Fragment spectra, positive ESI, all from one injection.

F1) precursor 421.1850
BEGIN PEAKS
• 105.0698, 9 "C8H9+"
• 107.0858, 12 "C8H11+"
• 109.0648, 10 "C7H9O+"
• 123.0804, 11
• 131.0856, 9 "C10H11+"
• 133.1010, 9 "C10H13+"
• 135.0803, 9 "C9H11O+"
• 173.0958, 9 "C12H13O+"
• 283.1325, 9 "C18H19O3+"
• 339.1587, 13 "C21H23O4+ (CH6O4 lost)"
• 357.1672, 12
• 385.1617, 13
• 403.1712, 23
• 421.1842, 100 "C22H29O8+ precursor"
END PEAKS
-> Ion C22H29O8+, likely [M+H]+ of C22H28O8; structure open. (p = 0.84). Retention time: 6.5 min.
Structure candidates for C22H28O8 [M+H]+, most likely first: CC1CC12C(=O)C1=C(C(=O)C2O)C2(C)CCCC(C)(CC(=O)O)C2C(O)C1OC=O, p=0.10; something else, p=0.90

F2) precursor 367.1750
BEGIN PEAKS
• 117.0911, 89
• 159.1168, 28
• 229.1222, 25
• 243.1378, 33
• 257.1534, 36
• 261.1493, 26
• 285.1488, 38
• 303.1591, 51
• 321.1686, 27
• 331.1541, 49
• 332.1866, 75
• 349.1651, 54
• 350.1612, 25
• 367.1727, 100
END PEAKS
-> Losses from the precursor: H2O to 349.1651, 2 H2O to 331.1541, CH2O2 to 321.1686, CH2O2 + H2O to 303.1591. By mass alone: 159.1168 C12H15+, 117.0911 C6H13O2+. Retention time: 6.3 min.

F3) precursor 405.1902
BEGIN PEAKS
• 107.0855, 6 "C8H11+"
• 109.0648, 6 "C7H9O+"
• 119.0855, 6 "C9H11+"
• 133.1010, 7 "C10H13+"
• 145.1012, 6 "C11H13+"
• 149.0964, 7 "C10H13O+"
• 323.1642, 6 "C21H23O3+ (CH6O4 lost)"
• 341.1749, 9 "C21H25O4+ (CH2O2 + H2O lost)"
• 359.1470, 6
• 359.1865, 9
• 369.1687, 8 "C22H25O5+ (2 H2O lost)"
• 387.1410, 11
• 387.1843, 21
• 405.1894, 100 "C22H29O7+ precursor"
END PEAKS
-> Tentative composition C22H29O7+. (p = 0.54). Retention time: 6.4 min.
Structure candidates for C22H28O7 [M+H]+, most likely first: Scytalidic-acid, CCCCCC1CC2=C(CC(O)(CCCC)CC3=C1C(=O)OC3=O)C(=O)OC2=O, p=0.12; 5-hydroxy-deoxyscytalidin, CCCCCC1CC2=C(C(=O)OC2=O)C(O)C(CCCC)CC2=C1C(=O)OC2=O, p=0.03; CCCCC1CCC2=C(CC(O)(CCCC)CC3=C1C(=O)OC3=O)C(=O)OC2=O, p=0.03; something else, p=0.82

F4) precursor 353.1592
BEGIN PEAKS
• 123.0806, 21
• 149.0961, 22 "C10H13O+"
• 229.1226, 25 "C15H17O2+"
• 243.1380, 22 "C16H19O2+"
• 247.1330, 20 "C15H19O3+"
• 261.1484, 25 "C16H21O3+ (C2H4O4 lost)"
• 271.1331, 26 "C17H19O3+ (CH6O4 lost)"
• 289.1432, 34 "C17H21O4+ (CH2O2 + H2O lost)"
• 307.1538, 34 "C17H23O5+ (CH2O2 lost)"
• 317.1382, 30 "C18H21O5+ (2 H2O lost)"
• 317.1752, 37
• 335.1489, 37 "C18H23O6+ (H2O lost)"
• 335.1850, 26
• 353.1577, 100 "C18H25O7+ precursor"
END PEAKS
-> Ion C18H25O7+, likely [M+H]+ of C18H24O7; structure open. (p = 0.85). Retention time: 6.5 min.

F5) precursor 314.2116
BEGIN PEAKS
• 187.1354, 3
• 200.1433, 22 "C14H18N+"
• 214.1591, 5 "C15H20N+"
• 215.1670, 61 "C15H21N+•"
• 279.1228, 3
• 314.2116, 100 "C20H28NO2+ precursor"
END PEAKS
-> Ion C20H28NO2+, likely [M+H]+ of C20H27NO2; structure open. (p = 0.73). Retention time: 6.2 min.

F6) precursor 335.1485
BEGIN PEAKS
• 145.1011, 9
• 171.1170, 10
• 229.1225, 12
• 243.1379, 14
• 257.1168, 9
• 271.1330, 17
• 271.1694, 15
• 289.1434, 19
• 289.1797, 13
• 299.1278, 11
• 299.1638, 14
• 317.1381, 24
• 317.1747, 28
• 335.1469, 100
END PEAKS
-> Losses from the precursor: H2O to 317.1381, 2 H2O to 299.1278, CH2O2 to 289.1434, CH2O2 + H2O to 271.1330. By mass alone: 171.1170 C13H15+, 145.1011 C11H13+. Retention time: 6.3 min.

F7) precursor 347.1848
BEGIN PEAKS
• 107.0857, 6 "C8H11+"
• 119.0851, 5 "C9H11+"
• 159.1171, 7 "C12H15+"
• 171.1165, 6 "C13H15+"
• 227.1427, 6 "C16H19O+"
• 255.1383, 9 "C17H19O2+ (C3H8O3 lost)"
• 283.1333, 9 "C18H19O3+ (C2H8O2 lost)"
• 283.1695, 9 "C19H23O2+ (CH2O2 + H2O lost)"
• 301.1434, 8 "C18H21O4+ (C2H6O lost)"
• 301.1797, 8 "C19H25O3+ (CH2O2 lost)"
• 311.1640, 6 "C20H23O3+ (2 H2O lost)"
• 329.1385, 14
• 329.1748, 13 "C20H25O4+ (H2O lost)"
• 347.1842, 100 "C20H27O5+ precursor"
END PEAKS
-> Composition C20H27O5+; not identified further. (p = 1.00). Retention time: 6.5 min.

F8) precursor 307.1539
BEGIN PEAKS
• 119.0856, 8 "C9H11+"
• 145.1012, 8 "C11H13+"
• 159.1172, 10 "C12H15+"
• 187.1116, 10 "C13H15O+"
• 201.1273, 12 "C14H17O+"
• 229.1222, 10 "C15H17O2+ (C2H6O3 lost)"
• 243.1387, 15 "C16H19O2+ (CH2O2 + H2O lost)"
• 247.1325, 9 "C15H19O3+ (C2H4O2 lost)"
• 261.1484, 14 "C16H21O3+ (CH2O2 lost)"
• 271.1331, 10 "C17H19O3+ (2 H2O lost)"
• 271.1678, 11
• 289.1435, 24 "C17H21O4+ (H2O lost)"
• 289.1795, 16
• 307.1524, 100 "C17H23O5+ precursor"
END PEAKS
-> Ion C17H23O5+, likely [M+H]+ of C17H22O5; structure open. (p = 0.78). Retention time: 6.4 min.

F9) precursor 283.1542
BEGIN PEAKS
• 107.0856, 19 "C8H11+"
• 111.0805, 13 "C7H11O+"
• 113.0597, 27 "C6H9O2+"
• 123.0804, 18
• 139.0002, 19
• 181.0862, 37 "C10H13O3+"
• 181.1223, 18 "C11H17O2+"
• 205.1226, 15 "C13H17O2+ (C2H6O3 lost)"
• 211.0579, 100
• 223.1328, 36 "C13H19O3+ (C2H4O2 lost)"
• 225.1120, 16 "C12H17O4+ (C3H6O lost)"
• 247.1328, 17 "C15H19O3+ (2 H2O lost)"
• 265.1435, 32 "C15H21O4+ (H2O lost)"
• 283.1512, 15 "C15H23O5+ precursor"
END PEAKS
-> Ion C15H23O5+, likely [M+H]+ of C15H22O5; structure open. (p = 0.91). Retention time: 6.8 min.

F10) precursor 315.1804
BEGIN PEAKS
• 89.0598, 45 "C4H9O2+"
• 91.0543, 6 "C7H7+"
• 93.0699, 19 "C7H9+"
• 95.0491, 6 "C6H7O+"
• 121.0648, 100 "C8H9O+"
• 133.0859, 19 "C6H13O3+"
• 135.0528, 10
• 147.0804, 7 "C10H11O+"
• 165.0911, 28 "C10H13O2+"
• 209.1167, 6 "C12H17O3+"
END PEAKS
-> [M+H]+ of C16H26O6; a weak lead is 2-[2-[2-[2-(2-phenoxyethoxy)ethoxy]ethoxy]ethoxy]ethanol, OCCOCCOCCOCCOCCOc1ccccc1 or something close to it. (p = 0.51). Retention time: 6.4 min.
Structure candidates for C16H26O6 [M+H]+, most likely first: 2-[2-[2-[2-(2-phenoxyethoxy)ethoxy]ethoxy]ethoxy]ethanol, OCCOCCOCCOCCOCCOc1ccccc1, p=0.35; something else, p=0.65

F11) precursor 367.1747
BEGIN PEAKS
• 107.0855, 9 "C8H11+"
• 159.1171, 10 "C12H15+"
• 181.0849, 9
• 229.1224, 9 "C15H17O2+"
• 237.1098, 13
• 243.1382, 9 "C16H19O2+"
• 257.1535, 9 "C17H21O2+"
• 289.1435, 10 "C17H21O4+ (C2H6O3 lost)"
• 303.1612, 16
• 331.1558, 15
• 332.1591, 9
• 349.1664, 15
• 350.1664, 13
• 367.1747, 100 "C19H27O7+ precursor"
END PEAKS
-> Ion C19H27O7+, likely [M+H]+ of C19H26O7; structure open. (p = 0.96). Retention time: 6.7 min.

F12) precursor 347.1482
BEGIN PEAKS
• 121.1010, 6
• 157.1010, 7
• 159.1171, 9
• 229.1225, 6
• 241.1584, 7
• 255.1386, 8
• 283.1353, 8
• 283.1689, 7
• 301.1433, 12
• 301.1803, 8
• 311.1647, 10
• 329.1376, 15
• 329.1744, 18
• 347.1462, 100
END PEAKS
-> Losses from the precursor: H2O to 329.1376, CH2O2 to 301.1433. By mass alone: 159.1171 C12H15+, 157.1010 C12H13+, 121.1010 C9H13+. Retention time: 6.5 min.

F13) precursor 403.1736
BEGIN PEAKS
• 93.0699, 3 "C7H9+"
• 99.0443, 3 "C5H7O2+"
• 105.0701, 4 "C8H9+"
• 109.0650, 3 "C7H9O+"
• 119.0857, 3 "C9H11+"
• 123.0805, 3
• 173.0961, 3 "C12H13O+"
• 339.1590, 6 "C21H23O4+ (CH2O2 + H2O lost)"
• 339.1964, 3
• 341.1736, 4
• 357.1694, 4 "C21H25O5+ (CH2O2 lost)"
• 385.1600, 9
• 385.2021, 4
• 403.1743, 100 "C22H27O7+ precursor"
END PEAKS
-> Tentative composition C22H27O7+. A better scan would help confirm this. (p = 0.86). Retention time: 6.6 min.

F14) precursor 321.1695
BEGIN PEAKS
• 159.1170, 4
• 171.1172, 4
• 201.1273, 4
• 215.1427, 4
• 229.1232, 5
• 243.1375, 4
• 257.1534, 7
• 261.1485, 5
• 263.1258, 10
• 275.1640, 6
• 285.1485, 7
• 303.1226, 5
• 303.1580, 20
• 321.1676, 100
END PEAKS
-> Losses from the precursor: H2O to 303.1580, 2 H2O to 285.1485, CH2O2 to 275.1640, CH2O2 + H2O to 257.1534. By mass alone: 171.1172 C13H15+, 159.1170 C12H15+. Retention time: 6.3 min.

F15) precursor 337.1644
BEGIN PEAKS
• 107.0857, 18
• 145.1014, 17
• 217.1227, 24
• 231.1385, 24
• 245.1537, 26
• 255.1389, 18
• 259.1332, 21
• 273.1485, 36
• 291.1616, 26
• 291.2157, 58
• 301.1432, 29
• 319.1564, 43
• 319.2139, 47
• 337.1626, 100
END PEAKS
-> Losses from the precursor: 2 H2O to 301.1432, CH2O2 + H2O to 273.1485. By mass alone: 145.1014 C11H13+, 107.0857 C8H11+. Retention time: 6.8 min.

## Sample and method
Source given for the study: environmental samples
Acquired on: Q Exactive
Study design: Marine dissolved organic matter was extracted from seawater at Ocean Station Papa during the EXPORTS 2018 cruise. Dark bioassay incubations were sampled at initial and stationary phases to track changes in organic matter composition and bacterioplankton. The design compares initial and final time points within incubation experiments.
This injection: time: initial; setting: dark incubation experiment; extract: PPL solid-phase extraction, methanol eluate; material: seawater dissolved organic matter extract
Data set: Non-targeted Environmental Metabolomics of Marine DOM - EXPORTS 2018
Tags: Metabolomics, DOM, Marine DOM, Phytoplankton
